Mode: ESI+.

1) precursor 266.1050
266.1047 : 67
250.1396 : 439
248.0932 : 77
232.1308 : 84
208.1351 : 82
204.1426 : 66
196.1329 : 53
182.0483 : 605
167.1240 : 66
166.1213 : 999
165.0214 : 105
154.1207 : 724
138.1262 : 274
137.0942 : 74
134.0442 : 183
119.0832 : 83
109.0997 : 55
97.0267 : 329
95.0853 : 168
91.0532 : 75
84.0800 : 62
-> Tentatively CSc1nc(NCC=C(C)CO)c2[nH]cnc2n1 (C11H15N5OS, [M+H]+). A better scan would help confirm this. tR 3.3 min.
Ranked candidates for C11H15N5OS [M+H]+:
63% CSc1nc(NCC=C(C)CO)c2[nH]cnc2n1
37% none of these
Fragment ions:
266.1047 = precursor
248.0932 = C11H14N5S+ loss of H2O
182.0483 = C6H8N5S+ loss of C5H8O
165.0214 = C6H5N4S+
138.1262 = C9H16N+
134.0442 = C5H4N5+
109.0997 = C8H13+
97.0267 = C3H3N3O+•
95.0853 = C7H11+
91.0532 = C7H7+
84.0800 = C5H10N+

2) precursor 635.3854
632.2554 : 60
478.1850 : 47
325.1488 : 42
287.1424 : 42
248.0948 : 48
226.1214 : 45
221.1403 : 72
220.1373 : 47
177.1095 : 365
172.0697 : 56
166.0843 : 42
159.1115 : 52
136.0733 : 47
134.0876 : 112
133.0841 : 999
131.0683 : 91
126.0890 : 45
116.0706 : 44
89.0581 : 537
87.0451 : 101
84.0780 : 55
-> Likely HO-PEG14-OH, OCCOCCOCCOCCOCCOCCOCCOCCOCCOCCOCCOCCOCCOCCO (C28H58O15, [M+H]+). tR 3.5 min.
Ranked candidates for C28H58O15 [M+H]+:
85% HO-PEG14-OH, OCCOCCOCCOCCOCCOCCOCCOCCOCCOCCOCCOCCOCCOCCO
15% none of these
Fragment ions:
177.1095 = C8H17O4+ (*CCOCCOCCOCCO)
133.0841 = C6H13O3+ (*CCOCCOCCO)
131.0683 = C6H11O3+
89.0581 = C4H9O2+ (*CCOCCO)

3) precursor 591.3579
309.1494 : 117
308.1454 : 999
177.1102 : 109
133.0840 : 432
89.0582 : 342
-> Tentatively HO-PEG13-OH, OCCOCCOCCOCCOCCOCCOCCOCCOCCOCCOCCOCCOCCO (C26H54O14, [M+H]+). tR 3.4 min.
Ranked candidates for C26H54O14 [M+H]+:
56% HO-PEG13-OH, OCCOCCOCCOCCOCCOCCOCCOCCOCCOCCOCCOCCOCCO
44% none of these
Fragment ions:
177.1102 = C8H17O4+
133.0840 = C6H13O3+
89.0582 = C4H9O2+

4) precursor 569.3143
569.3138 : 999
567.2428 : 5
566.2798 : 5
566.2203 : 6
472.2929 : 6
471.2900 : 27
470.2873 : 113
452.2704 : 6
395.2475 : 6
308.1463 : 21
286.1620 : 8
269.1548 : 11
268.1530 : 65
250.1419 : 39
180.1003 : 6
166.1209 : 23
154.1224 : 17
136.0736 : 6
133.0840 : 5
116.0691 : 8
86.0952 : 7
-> Low-mass fragments fit 116.0691 C5H10NO2+, 86.0952 C5H12N+. tR 3.3 min.

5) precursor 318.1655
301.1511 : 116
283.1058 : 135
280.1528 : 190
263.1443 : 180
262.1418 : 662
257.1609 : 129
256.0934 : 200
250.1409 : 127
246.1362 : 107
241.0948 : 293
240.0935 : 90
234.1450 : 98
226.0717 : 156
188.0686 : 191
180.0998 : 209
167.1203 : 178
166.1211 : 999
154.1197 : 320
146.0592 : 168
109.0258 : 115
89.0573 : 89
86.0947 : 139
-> Tentative composition C13H24N3O6+. The call may need more than this one scan. tR 3.4 min.

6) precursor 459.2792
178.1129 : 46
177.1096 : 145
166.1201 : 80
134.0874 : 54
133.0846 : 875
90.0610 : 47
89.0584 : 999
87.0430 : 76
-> Likely decaethylene glycol, OCCOCCOCCOCCOCCOCCOCCOCCOCCOCCO (C20H42O11, [M+H]+). tR 3.1 min.
Ranked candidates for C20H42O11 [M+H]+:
89% decaethylene glycol, OCCOCCOCCOCCOCCOCCOCCOCCOCCOCCO
11% none of these
Fragment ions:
177.1096 = C8H17O4+ (*CCOCCOCCOCCO)
133.0846 = C6H13O3+ (*CCOCCOCCO)
89.0584 = C4H9O2+ (*CCOCCO)
87.0430 = C4H7O2+

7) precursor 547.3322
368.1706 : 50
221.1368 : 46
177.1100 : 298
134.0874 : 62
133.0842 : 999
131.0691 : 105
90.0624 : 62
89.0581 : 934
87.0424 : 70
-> Likely dodecaethylene glycol, OCCOCCOCCOCCOCCOCCOCCOCCOCCOCCOCCOCCO (C24H50O13, [M+H]+). tR 3.3 min.
Ranked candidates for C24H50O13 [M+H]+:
81% dodecaethylene glycol, OCCOCCOCCOCCOCCOCCOCCOCCOCCOCCOCCOCCO
19% none of these
Fragment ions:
221.1368 = C10H21O5+ (*CCOCCOCCOCCOCCO)
177.1100 = C8H17O4+ (*CCOCCOCCOCCO)
133.0842 = C6H13O3+ (*CCOCCOCCO)
131.0691 = C6H11O3+
89.0581 = C4H9O2+ (*CCOCCO)
87.0424 = C4H7O2+

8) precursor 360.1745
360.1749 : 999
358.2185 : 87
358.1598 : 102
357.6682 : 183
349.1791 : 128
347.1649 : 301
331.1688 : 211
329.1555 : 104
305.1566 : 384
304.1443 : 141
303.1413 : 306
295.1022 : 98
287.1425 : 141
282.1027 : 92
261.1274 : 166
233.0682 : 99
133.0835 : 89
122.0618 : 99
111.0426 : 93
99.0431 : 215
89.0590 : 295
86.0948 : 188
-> Low-mass fragments fit 89.0590 C4H9O2+, 86.0948 C5H12N+. tR 3.4 min.

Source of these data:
Source: Homo sapiens
Mass spectrometer: maXis
Preparation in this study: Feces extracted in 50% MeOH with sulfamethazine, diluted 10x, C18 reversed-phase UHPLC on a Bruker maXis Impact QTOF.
Sample metadata: extract: 50% methanol; clinical group: HIV infection with opioid and methamphetamine addiction; treatment: no buffer; method: C18 RP-UHPLC, Bruker maXis Impact; material: feces
Data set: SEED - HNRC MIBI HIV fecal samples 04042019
